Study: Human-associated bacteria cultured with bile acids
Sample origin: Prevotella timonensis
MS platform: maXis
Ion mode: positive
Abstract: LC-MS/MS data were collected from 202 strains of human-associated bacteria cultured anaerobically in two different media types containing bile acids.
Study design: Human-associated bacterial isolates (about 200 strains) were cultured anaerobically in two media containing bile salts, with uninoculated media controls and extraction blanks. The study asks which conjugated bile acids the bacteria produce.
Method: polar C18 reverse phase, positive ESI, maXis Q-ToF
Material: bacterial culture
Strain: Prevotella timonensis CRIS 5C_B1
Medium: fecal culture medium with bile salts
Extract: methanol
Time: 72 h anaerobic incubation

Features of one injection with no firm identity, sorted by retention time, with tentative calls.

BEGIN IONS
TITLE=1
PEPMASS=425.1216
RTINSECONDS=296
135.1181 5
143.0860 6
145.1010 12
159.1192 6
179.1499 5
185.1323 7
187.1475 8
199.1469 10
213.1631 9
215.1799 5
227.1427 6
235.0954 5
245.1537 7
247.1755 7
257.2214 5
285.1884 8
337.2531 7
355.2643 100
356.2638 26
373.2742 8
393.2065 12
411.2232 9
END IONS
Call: Tentative composition C21H22NaO8+. A better scan would help confirm this. Some main peaks are unassigned, so the spectrum may be mixed.

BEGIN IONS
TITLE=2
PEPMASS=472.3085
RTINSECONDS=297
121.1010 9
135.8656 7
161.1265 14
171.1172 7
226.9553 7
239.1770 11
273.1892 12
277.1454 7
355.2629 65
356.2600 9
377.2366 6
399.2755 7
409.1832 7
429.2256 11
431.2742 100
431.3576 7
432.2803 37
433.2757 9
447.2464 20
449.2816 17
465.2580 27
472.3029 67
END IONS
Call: Tentative composition C28H42NO5+. A better scan would help confirm this. Some main peaks are unassigned, so the spectrum may be mixed.

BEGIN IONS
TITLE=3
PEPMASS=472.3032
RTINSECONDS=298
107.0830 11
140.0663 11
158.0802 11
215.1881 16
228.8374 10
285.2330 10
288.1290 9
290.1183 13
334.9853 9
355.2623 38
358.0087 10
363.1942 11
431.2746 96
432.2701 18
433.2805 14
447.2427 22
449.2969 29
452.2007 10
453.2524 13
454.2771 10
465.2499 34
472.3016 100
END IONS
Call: Likely glycodeoxycholic acid, CC(CCC(=O)NCC(=O)O)C1CCC2C3CCC4CC(O)CCC4(C)C3CC(O)C12C or a close isomer (C26H43NO5, [M+Na]+). A better scan would help confirm this.
Candidates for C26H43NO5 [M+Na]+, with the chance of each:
glycodeoxycholic acid, CC(CCC(=O)NCC(=O)O)C1CCC2C3CCC4CC(O)CCC4(C)C3CC(O)C12C 28%
Glycohyodeoxycholic acid, CC(CCC(=O)NCC(=O)O)C1CCC2C3CC(O)C4CC(O)CCC4(C)C3CCC12C 4%
CC(CCC(=O)O)C1CCC2C3CCC4CC(OC(=O)CN)CCC4(C)C3CC(O)C12C 4%
other 64%
